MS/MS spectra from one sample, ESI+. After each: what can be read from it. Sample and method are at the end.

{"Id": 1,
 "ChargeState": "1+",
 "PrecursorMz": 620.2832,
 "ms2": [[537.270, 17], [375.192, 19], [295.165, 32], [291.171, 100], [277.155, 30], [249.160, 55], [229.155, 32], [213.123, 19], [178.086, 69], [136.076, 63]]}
Low-mass fragments fit 136.076 C8H10NO+. Possible markers: 136.076 (tyrosine immonium). Retention time: 3.0 min.

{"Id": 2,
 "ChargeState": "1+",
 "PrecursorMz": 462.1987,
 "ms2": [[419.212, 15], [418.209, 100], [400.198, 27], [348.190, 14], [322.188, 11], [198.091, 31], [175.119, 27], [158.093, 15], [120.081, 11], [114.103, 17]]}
Precursor loses CO2 to 418.209. Low-mass fragments fit 158.093 C6H12N3O2+, 114.103 C5H12N3+. Tentative formulas, best first: C21H28N5O7+ (92% of fragment height). Retention time: 3.0 min.

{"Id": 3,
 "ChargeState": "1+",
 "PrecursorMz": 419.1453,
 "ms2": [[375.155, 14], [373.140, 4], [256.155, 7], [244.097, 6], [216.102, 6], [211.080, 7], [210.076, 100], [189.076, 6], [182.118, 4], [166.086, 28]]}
Tentative composition C20H23N2O8+. (p = 0.55). Retention time: 3.0 min.
Assigned peaks: 166.086 C9H12NO2+; 182.118 C10H16NO2+; 189.076 C8H13O5+; 210.076 C10H12NO4+; 216.102 C13H14NO2+; 244.097 C14H14NO3+; 373.140 C19H21N2O6+ loss of CH2O2; 375.155 C19H23N2O6+ loss of CO2

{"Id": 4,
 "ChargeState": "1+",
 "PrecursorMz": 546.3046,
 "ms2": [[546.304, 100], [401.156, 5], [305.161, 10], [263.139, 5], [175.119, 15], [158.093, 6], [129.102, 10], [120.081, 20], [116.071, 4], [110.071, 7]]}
Low-mass fragments fit 158.093 C6H12N3O2+, 116.071 C5H10NO2+, 110.071 C5H8N3+. Possible markers: 110.071 (histidine immonium). Retention time: 3.0 min.

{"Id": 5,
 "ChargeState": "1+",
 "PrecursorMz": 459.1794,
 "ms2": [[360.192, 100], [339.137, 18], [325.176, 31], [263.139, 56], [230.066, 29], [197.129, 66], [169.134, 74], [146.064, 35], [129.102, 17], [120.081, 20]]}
C20H31N2O8S+; most likely C20H30N2O8S as [M+H]+. No structure assigned. A better scan would help confirm this. (p = 0.80). Retention time: 3.0 min.
Assigned peaks: 146.064 C6H12NOS+; 169.134 C9H17N2O+; 197.129 C10H17N2O2+; 230.066 C9H12NO6+; 263.139 C14H19N2O3+; 325.176 C16H25N2O5+; 339.137 C16H23N2O4S+

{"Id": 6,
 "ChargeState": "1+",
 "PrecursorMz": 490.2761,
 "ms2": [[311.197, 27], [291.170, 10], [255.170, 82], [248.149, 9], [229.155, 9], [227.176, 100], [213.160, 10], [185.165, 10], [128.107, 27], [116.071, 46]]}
Tentative composition C22H40N3O9+. Another ion of the same compound would help confirm this. (p = 0.71). Retention time: 3.1 min.
Assigned peaks: 116.071 C5H10NO2+; 128.107 C7H14NO+; 185.165 C10H21N2O+; 213.160 C11H21N2O2+; 227.176 C12H23N2O2+; 229.155 C11H21N2O3+; 248.149 C11H22NO5+; 255.170 C13H23N2O3+; 311.197 C16H27N2O4+

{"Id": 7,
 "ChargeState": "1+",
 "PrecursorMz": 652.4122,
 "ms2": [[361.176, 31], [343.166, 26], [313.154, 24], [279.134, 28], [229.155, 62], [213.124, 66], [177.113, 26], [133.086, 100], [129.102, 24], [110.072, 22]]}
The ion is C28H62NO15+. A better scan would help confirm this. Retention time: 3.1 min.

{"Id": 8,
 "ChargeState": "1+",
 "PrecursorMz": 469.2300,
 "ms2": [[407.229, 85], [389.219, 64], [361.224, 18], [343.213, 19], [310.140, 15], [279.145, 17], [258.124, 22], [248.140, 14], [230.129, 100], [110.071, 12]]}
Low-mass fragments fit 110.071 C5H8N3+. Tentative formulas, best first: C21H33N4O8+ (90% of fragment height); C22H37N4O3S2+ (93% of fragment height). Retention time: 3.1 min.

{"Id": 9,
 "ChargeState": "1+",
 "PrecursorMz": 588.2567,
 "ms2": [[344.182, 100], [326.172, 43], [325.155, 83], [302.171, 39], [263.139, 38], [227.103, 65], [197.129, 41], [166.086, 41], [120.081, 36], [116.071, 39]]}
Low-mass fragments fit 116.071 C5H10NO2+. Retention time: 3.1 min.

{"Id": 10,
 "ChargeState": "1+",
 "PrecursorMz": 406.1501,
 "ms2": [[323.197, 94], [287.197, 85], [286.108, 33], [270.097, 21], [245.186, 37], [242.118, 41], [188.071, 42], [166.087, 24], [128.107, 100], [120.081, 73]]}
Tentative composition C20H24NO8+. (p = 0.75). Retention time: 3.1 min.
Assigned peaks: 128.107 C7H14NO+; 166.087 C9H12NO2+; 188.071 C11H10NO2+; 242.118 C15H16NO2+; 270.097 C12H16NO6+; 286.108 C16H16NO4+

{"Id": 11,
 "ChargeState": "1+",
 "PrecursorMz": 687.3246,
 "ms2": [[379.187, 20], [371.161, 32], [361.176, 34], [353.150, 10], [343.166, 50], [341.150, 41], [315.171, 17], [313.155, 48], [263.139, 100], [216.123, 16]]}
C34H47N4O11+; most likely C34H46N4O11 as [M+H]+. No structure assigned. Class: Carboxylic acids and derivatives. (p = 0.87). Retention time: 3.1 min.
Assigned peaks: 216.123 C10H18NO4+; 263.139 C14H19N2O3+; 313.155 C18H21N2O3+; 315.171 C18H23N2O3+; 341.150 C19H21N2O4+; 343.166 C19H23N2O4+; 353.150 C20H21N2O4+; 361.176 C19H25N2O5+; 371.161 C20H23N2O5+; 379.187 C19H27N2O6+

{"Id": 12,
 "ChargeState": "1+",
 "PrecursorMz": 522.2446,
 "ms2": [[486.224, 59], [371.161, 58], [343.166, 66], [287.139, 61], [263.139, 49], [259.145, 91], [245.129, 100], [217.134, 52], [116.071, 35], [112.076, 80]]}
C25H36N3O9+; most likely C25H35N3O9 as [M+H]+. No structure assigned. (p = 0.90). Retention time: 3.1 min.
Candidates for C25H35N3O9 [M+H]+, with the chance of each: O=C(CN1CCCC1C(=O)NC(Cc1ccccc1)C(=O)N1CCCC1C(=O)O)C(O)C(O)C(O)CO (in silico): 16%; none of these: 84%
Assigned peaks: 112.076 C6H10NO+; 116.071 C5H10NO2+; 217.134 C13H17N2O+; 245.129 C14H17N2O2+; 259.145 C15H19N2O2+; 263.139 C14H19N2O3+; 287.139 C16H19N2O3+; 343.166 C19H23N2O4+; 371.161 C20H23N2O5+; 486.224 C25H32N3O7+ loss of 2 H2O

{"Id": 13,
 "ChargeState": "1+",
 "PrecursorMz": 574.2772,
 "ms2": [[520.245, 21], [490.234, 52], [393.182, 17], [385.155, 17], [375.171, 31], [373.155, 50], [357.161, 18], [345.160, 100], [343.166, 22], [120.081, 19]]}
C29H40N3O9+; most likely C29H39N3O9 as [M+H]+. No structure assigned. Retention time: 3.2 min.

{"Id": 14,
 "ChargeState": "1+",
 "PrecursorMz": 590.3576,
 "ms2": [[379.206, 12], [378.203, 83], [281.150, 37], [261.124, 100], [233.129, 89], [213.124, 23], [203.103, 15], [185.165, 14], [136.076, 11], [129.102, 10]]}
C30H48N5O7+; most likely C30H47N5O7 as [M+H]+. No structure assigned. (p = 0.89). Retention time: 3.2 min.
Assigned peaks: 136.076 C8H10NO+; 185.165 C10H21N2O+; 203.103 C8H15N2O4+; 213.124 C10H17N2O3+; 233.129 C13H17N2O2+; 261.124 C14H17N2O3+; 281.150 C14H21N2O4+; 378.203 C19H28N3O5+

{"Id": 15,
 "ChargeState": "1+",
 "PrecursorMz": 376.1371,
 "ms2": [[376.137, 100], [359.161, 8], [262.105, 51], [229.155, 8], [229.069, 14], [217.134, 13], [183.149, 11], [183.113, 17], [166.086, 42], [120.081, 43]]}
C17H23NNaO7+; most likely C17H23NO7 as [M+Na]+. No structure assigned. A better scan would help confirm this. (p = 0.82). Retention time: 3.2 min.
Assigned peaks: 166.086 C9H12NO2+; 229.069 C8H14NaO6+; 262.105 C12H17NNaO4+; 376.137 precursor

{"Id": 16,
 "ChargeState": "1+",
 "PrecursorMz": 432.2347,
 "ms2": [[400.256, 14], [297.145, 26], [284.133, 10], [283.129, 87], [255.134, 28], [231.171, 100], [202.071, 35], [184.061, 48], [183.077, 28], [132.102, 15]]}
C19H34N3O8+; most likely C19H33N3O8 as [M+H]+. No structure assigned. (p = 0.87). Retention time: 3.2 min.
Assigned peaks: 132.102 C6H14NO2+; 183.077 C8H11N2O3+; 184.061 C8H10NO4+; 202.071 C8H12NO5+; 231.171 C11H23N2O3+; 255.134 C12H19N2O4+; 283.129 C13H19N2O5+; 297.145 C14H21N2O5+

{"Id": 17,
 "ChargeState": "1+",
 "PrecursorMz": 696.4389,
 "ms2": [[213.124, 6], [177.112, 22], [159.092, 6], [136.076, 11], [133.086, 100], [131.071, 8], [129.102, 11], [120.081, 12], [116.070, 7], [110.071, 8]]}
Tentatively HO-PEG15-OH, OCCOCCOCCOCCOCCOCCOCCOCCOCCOCCOCCOCCOCCOCCOCCO (C30H62O16, [M+NH4]+). (p = 0.53). Retention time: 3.2 min.
Candidates for C30H62O16 [M+NH4]+, with the chance of each: HO-PEG15-OH, OCCOCCOCCOCCOCCOCCOCCOCCOCCOCCOCCOCCOCCOCCOCCO: 53%; none of these: 47%
Assigned peaks: 131.071 C6H11O3+; 133.086 C6H13O3+; 177.112 C8H17O4+

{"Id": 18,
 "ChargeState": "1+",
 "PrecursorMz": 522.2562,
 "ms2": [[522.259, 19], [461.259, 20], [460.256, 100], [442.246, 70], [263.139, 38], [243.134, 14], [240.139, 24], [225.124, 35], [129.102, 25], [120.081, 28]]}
Tentative composition C24H36N5O8+. This spectrum alone may not be enough to confirm it. (p = 0.58). Retention time: 3.2 min.
Assigned peaks: 225.124 C11H17N2O3+; 240.139 C16H18NO+; 243.134 C11H19N2O4+; 263.139 C14H19N2O3+; 460.256 C23H34N5O5+ loss of CH2O3; 522.259 precursor

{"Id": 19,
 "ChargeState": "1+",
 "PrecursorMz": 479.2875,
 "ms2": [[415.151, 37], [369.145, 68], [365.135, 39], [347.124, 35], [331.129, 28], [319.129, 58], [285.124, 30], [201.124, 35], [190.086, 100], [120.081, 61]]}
C24H39N4O6+; most likely C24H38N4O6 as [M+H]+. No structure assigned. A better scan would help confirm this. (p = 0.83). Retention time: 3.2 min.
Assigned peaks: 190.086 C11H12NO2+; 201.124 C9H17N2O3+; 319.129 C16H19N2O5+

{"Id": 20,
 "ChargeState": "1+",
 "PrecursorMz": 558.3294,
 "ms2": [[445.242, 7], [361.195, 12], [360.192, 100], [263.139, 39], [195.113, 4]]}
[M+H]+ of C29H43N5O6; probably CC(C)C(N)C(=O)NC(C(=O)N1CCCC1C(=O)N1CCCC1C(=O)NC(Cc1ccccc1)C(=O)O)C(C)C or a near isomer. (p = 0.77). Retention time: 3.2 min.
Candidates for C29H43N5O6 [M+H]+, with the chance of each: CC(C)C(N)C(=O)NC(C(=O)N1CCCC1C(=O)N1CCCC1C(=O)NC(Cc1ccccc1)C(=O)O)C(C)C: 77%; none of these: 23%
Assigned peaks: 195.113 C10H15N2O2+; 263.139 C14H19N2O3+; 360.192 C19H26N3O4+

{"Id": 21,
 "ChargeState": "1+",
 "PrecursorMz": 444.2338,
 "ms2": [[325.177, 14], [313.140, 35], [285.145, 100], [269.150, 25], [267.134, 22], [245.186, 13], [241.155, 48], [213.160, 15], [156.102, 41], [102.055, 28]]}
C20H34N3O8+; most likely C20H33N3O8 as [M+H]+. No structure assigned. Class: Carboxylic acids and derivatives. (p = 0.87). Retention time: 3.2 min.
Assigned peaks: 102.055 C4H8NO2+; 156.102 C8H14NO2+; 213.160 C11H21N2O2+; 241.155 C12H21N2O3+; 245.186 C12H25N2O3+; 267.134 C13H19N2O4+; 269.150 C13H21N2O4+; 285.145 C13H21N2O5+; 313.140 C14H21N2O6+; 325.177 C16H25N2O5+

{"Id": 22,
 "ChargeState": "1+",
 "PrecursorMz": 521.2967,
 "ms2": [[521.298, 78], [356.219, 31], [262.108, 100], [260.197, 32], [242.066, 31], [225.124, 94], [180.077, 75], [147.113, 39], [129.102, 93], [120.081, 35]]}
Tentative composition C26H41N4O7+. A better scan would help confirm this. (p = 0.66). Retention time: 3.2 min.
Assigned peaks: 147.113 C6H15N2O2+; 180.077 C8H10N3O2+; 225.124 C11H17N2O3+; 242.066 C10H12NO6+; 260.197 C12H26N3O3+; 262.108 C14H16NO4+; 356.219 C17H30N3O5+; 521.298 precursor

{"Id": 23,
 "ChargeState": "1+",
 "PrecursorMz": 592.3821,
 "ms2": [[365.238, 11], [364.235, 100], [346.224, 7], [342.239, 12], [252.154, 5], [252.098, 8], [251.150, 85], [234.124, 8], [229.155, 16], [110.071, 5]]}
Tentatively CCC(C)C(NC(=O)C1CCCN1C(=O)C(Cc1cnc[nH]1)NC(=O)C(CC(C)C)NC(=O)C(N)CC(C)C)C(=O)O or a related isomer (C29H49N7O6, [M+H]+). (p = 0.52). Retention time: 3.3 min.
Assigned peaks: 110.071 C5H8N3+; 229.155 C11H21N2O3+; 234.124 C12H16N3O2+; 251.150 C12H19N4O2+; 252.098 C11H14N3O4+; 342.239 C17H32N3O4+; 364.235 C18H30N5O3+

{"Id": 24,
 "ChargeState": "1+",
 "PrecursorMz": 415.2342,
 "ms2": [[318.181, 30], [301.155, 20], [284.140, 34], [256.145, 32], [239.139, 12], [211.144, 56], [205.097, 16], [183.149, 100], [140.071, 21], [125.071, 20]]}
Tentatively CC(C)CC(NC(=O)C1CCCN1)C(=O)NC(Cc1c[nH]c2ccccc12)C(=O)O or a related isomer (C22H30N4O4, [M+H]+). (p = 0.51). Retention time: 3.3 min.
Assigned peaks: 125.071 C6H9N2O+; 140.071 C7H10NO2+; 183.149 C10H19N2O+; 205.097 C11H13N2O2+; 211.144 C11H19N2O2+; 239.139 C12H19N2O3+; 256.145 C15H18N3O+; 284.140 C16H18N3O2+; 301.155 C17H21N2O3+; 318.181 C17H24N3O3+ loss of C5H7NO

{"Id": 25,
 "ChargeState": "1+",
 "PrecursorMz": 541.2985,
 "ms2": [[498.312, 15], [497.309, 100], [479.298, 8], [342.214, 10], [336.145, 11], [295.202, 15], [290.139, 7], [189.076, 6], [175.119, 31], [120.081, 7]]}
Precursor loses CO2 to 497.309. Retention time: 3.3 min.

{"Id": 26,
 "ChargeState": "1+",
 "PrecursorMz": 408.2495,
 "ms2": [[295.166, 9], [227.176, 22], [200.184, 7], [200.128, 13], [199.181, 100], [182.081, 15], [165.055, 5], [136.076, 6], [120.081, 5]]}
Tentatively Ile-Leu-Tyr, CCC(C)C(N)C(=O)NC(CC(C)C)C(=O)NC(Cc1ccc(O)cc1)C(=O)O or a related isomer (C21H33N3O5, [M+H]+). (p = 0.52). Retention time: 3.3 min.
Assigned peaks: 136.076 C8H10NO+; 165.055 C9H9O3+; 182.081 C9H12NO3+; 199.181 C11H23N2O+; 200.128 C10H18NO3+; 227.176 C12H23N2O2+; 295.166 C15H23N2O4+

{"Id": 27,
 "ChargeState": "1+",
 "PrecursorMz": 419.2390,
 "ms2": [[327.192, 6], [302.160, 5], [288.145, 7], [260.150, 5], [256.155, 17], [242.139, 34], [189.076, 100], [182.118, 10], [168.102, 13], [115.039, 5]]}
Tentative composition C19H35N2O8+. (p = 0.65). Retention time: 3.3 min.
Assigned peaks: 115.039 C5H7O3+; 168.102 C9H14NO2+; 182.118 C10H16NO2+; 189.076 C8H13O5+; 242.139 C12H20NO4+; 256.155 C13H22NO4+; 260.150 C12H22NO5+; 288.145 C13H22NO6+; 302.160 C14H24NO6+; 327.192 C16H27N2O5+ loss of C3H8O3

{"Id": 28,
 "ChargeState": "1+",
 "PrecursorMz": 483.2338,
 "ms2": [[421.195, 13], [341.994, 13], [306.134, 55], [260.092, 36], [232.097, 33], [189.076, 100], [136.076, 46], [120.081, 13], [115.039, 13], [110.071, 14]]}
C23H35N2O9+; most likely C23H34N2O9 as [M+H]+. No structure assigned. (p = 0.84). Retention time: 3.3 min.
Assigned peaks: 115.039 C5H7O3+; 136.076 C8H10NO+; 189.076 C8H13O5+; 232.097 C13H14NO3+; 260.092 C14H14NO4+; 306.134 C16H20NO5+

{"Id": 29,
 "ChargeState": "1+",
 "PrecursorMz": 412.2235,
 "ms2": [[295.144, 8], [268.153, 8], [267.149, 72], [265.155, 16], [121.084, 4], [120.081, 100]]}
[M+H]+ of C23H29N3O4; probably Phe-Phe-Val, CC(C)C(NC(=O)C(Cc1ccccc1)NC(=O)C(N)Cc1ccccc1)C(=O)O or a near isomer. (p = 0.73). Retention time: 3.3 min.
Candidates for C23H29N3O4 [M+H]+, with the chance of each: Phe-Phe-Val, CC(C)C(NC(=O)C(Cc1ccccc1)NC(=O)C(N)Cc1ccccc1)C(=O)O: 73%; none of these: 27%
Assigned peaks: 265.155 C14H21N2O3+; 267.149 C17H19N2O+; 295.144 C18H19N2O2+

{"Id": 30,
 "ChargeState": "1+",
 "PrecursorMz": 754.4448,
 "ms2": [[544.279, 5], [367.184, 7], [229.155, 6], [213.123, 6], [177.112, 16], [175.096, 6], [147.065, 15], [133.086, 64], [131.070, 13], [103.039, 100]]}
C32H68NO18+; most likely C32H64O18 as [M+NH4]+. No structure assigned. (p = 0.85). Retention time: 3.3 min.
Assigned peaks: 103.039 C4H7O3+; 131.070 C6H11O3+; 133.086 C6H13O3+; 147.065 C6H11O4+; 175.096 C8H15O4+; 177.112 C8H17O4+

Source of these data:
Species: Chitinophaga sp. CF118
Mass spectrometer: Q Exactive
Preparation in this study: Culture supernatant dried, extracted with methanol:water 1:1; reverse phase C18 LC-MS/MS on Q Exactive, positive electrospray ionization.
Material: culture supernatant
Strain: Chitinophaga sp. CF118
Extract: methanol-water (1:1)
Medium: R2A
Method: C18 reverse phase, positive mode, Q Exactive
Data set: Populus trees 153 microbial isolates
Repository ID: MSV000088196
